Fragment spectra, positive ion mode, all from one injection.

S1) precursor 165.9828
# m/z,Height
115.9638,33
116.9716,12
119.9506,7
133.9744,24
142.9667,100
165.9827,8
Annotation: Reads as inorganic or metal-containing ion. (p = 0.80). Retention 24.9 min.

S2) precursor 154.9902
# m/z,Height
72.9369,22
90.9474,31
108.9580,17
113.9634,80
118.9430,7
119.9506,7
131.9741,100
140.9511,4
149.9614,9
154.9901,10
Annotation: Reads as inorganic or metal-containing ion. (p = 0.80). Retention 24.9 min.

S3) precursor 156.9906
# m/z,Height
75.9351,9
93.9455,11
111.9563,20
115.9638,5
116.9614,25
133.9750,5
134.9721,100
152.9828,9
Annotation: Reads as inorganic or metal-containing ion. (p = 0.80). Retention 24.9 min.

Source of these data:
Source given for the study: environmental samples
Mass spectrometer: Q Exactive
Preparation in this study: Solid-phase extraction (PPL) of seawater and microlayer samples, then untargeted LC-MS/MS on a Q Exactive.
Sample metadata: extract: solid-phase extraction (PPL); setting: seaspray mesocosm; material: filter
Title: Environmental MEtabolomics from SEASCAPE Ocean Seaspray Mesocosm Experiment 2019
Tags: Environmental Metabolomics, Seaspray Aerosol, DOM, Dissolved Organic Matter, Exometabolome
